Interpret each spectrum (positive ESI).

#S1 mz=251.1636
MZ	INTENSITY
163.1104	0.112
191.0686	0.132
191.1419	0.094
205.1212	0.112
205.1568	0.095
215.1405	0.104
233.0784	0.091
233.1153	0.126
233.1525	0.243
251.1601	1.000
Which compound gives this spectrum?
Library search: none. No formula scored well. Mass differences fit H2O to 233.1525, C2H6O to 205.1212, C2H4O2 to 191.1419. Retention 49 s.

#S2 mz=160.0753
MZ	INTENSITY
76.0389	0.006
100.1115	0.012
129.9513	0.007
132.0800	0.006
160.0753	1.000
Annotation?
Best ion formula, uncertain: C10H10NO+. Retention 126 s.

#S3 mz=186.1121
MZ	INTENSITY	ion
126.0909	0.744	C7H12NO+ (loss of C2H4O2)
140.1070	0.039	C8H14NO+ (loss of CH2O2)
156.0567	0.078
166.0410	0.035
168.1019	0.033	C9H14NO2+ (loss of H2O)
170.0350	0.035
186.1114	1.000	precursor
Annotation?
C9H16NO3+; most likely C9H15NO3 as [M+H]+. No structure assigned. Estimated probability 0.90. Retention 225 s.

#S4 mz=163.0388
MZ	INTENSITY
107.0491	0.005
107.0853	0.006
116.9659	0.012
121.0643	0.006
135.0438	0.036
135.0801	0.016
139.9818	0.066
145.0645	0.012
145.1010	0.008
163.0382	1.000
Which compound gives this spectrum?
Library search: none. No formula scored well. Mass differences fit CO to 135.0438. By mass alone: 107.0491 C7H7O+. Retention 233 s.

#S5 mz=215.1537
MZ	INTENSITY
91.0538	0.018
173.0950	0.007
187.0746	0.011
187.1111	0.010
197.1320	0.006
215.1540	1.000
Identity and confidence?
Best ion formula, uncertain: C14H19N2+. Retention 268 s.

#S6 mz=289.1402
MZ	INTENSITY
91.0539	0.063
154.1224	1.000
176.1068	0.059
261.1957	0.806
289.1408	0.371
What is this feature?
Ion formula C15H22NaO4+; adduct and structure open. Another ion of the same compound would help confirm this. Much of the strong signal is not assigned to this ion. Retention 362 s.

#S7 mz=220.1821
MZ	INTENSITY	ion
184.2056	0.384	C12H26N+ (loss of HCl)
220.1821	1.000	precursor
What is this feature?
Best ion formula, uncertain: C12H27ClN+. Estimated probability 0.80. Retention 412 s.

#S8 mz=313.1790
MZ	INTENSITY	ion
109.1009	0.040	C8H13+
159.0802	0.166	C11H11O+
185.0957	0.435	C13H13O+
211.1122	0.044
253.1225	0.044
267.1746	0.130
295.0969	0.045
295.1337	0.052
295.1707	0.055
313.1789	1.000	precursor
Identity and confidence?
C20H25O3+; most likely C20H24O3 as [M+H]+. No structure assigned. Likely class: Prenol lipids. Estimated probability 0.72. Retention 423 s.
Candidates, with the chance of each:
C=C(C)c1ccc2c(c1)C(=O)CC1C(C)(C(=O)O)CCCC21C as [M+H]+ (in silico), p=9%
C=C(CO)c1ccc2c(c1)C(O)CC1C(C)(C(=O)O)CCCC21C as [M+H-H2O]+, p=9%
C=Cc1c(C)ccc2c1C(=O)CC1C(C)(C(=O)O)CCCC21C as [M+H]+ (in silico), p=3%
something else, p=79%

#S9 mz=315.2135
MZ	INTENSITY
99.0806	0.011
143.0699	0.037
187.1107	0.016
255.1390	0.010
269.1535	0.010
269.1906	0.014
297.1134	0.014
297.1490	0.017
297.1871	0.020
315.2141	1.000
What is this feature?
Ion formula C15H32NaO5+; adduct and structure open. Another ion of the same compound would help confirm this. Retention 425 s.

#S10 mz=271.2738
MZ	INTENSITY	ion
240.2316	1.000	C15H30NO+ (loss of CH5N)
254.2472	0.145	C16H32NO+ (loss of NH3)
271.2735	0.426	precursor
Best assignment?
[M+H]+ of C16H34N2O; a weak lead is N-[3-(methylamino)propyl]dodecanamide, CCCCCCCCCCCC(=O)NCCCNC or something close to it. Estimated probability 0.67. Retention 449 s.
Candidates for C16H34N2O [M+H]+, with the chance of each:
N-[3-(methylamino)propyl]dodecanamide, CCCCCCCCCCCC(=O)NCCCNC, p=67%
something else, p=33%

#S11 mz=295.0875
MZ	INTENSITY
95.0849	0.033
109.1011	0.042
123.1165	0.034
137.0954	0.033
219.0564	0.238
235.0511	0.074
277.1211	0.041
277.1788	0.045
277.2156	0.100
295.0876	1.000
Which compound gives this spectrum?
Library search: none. No formula scored well. By mass alone: 95.0849 C7H11+. Retention 499 s.

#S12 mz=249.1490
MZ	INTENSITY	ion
133.1013	0.055	C10H13+
151.1115	0.098	C10H15O+ (loss of C5H6O2)
189.1273	0.048	C13H17O+ (loss of C2H4O2)
189.1632	0.089
203.1792	0.072
213.1634	0.051
221.1894	0.079
231.1387	0.093
231.1738	0.189
249.1467	1.000	precursor
What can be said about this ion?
C15H21O3+; most likely C15H20O3 as [M+H]+. No structure assigned. Estimated probability 0.87. Retention 503 s.

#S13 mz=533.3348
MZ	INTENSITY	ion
98.9836	1.000	H4O4P+
109.1006	0.069	C8H13+
116.9946	0.074
125.0958	0.097	C8H13O+
137.0953	0.068	C9H13O+
145.1007	0.072	C11H13+
153.0904	0.070	C9H13O2+
155.0462	0.601	C4H12O4P+
211.1083	0.316	C8H20O4P+
515.2396	0.079
Best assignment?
Best ion formula, uncertain: C24H55O8P2+. Estimated probability 0.87. Retention 557 s.

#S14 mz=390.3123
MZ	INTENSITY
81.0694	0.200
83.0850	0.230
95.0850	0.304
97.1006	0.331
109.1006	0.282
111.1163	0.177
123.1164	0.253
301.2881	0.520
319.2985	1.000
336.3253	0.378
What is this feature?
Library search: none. No formula scored well. By mass alone: 123.1164 C9H15+, 111.1163 C8H15+, 109.1006 C8H13+, 97.1006 C7H13+, 95.0850 C7H11+, 83.0850 C6H11+, 81.0694 C6H9+. Retention 626 s.

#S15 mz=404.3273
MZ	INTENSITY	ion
81.0694	0.192	C6H9+
95.0850	0.314	C7H11+
97.1006	0.251	C7H13+
109.1007	0.309	C8H13+
123.1163	0.205	C9H15+
135.1162	0.202	C10H15+
301.2881	0.372
319.2980	0.833
336.3249	1.000	C22H42NO+ (loss of CH5ClO)
368.3506	0.804	C23H46NO2+ (loss of HCl)
What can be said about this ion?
Best ion formula, uncertain: C23H47ClNO2+. Estimated probability 0.52. Retention 661 s.

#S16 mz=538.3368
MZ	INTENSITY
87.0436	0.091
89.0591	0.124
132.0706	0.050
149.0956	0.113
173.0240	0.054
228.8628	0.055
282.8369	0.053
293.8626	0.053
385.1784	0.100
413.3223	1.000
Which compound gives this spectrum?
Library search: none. No formula scored well. By mass alone: 149.0956 C10H13O+, 89.0591 C4H9O2+, 87.0436 C4H7O2+. Retention 695 s.

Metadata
Source given for the study: environmental samples
Acquired on: LTQ Orbitrap Elite
Latitude and longitude as deposited: 32.58 N, 117.13 W
Material: aerosol
Setting: coastal air
Site: Imperial Beach
Method: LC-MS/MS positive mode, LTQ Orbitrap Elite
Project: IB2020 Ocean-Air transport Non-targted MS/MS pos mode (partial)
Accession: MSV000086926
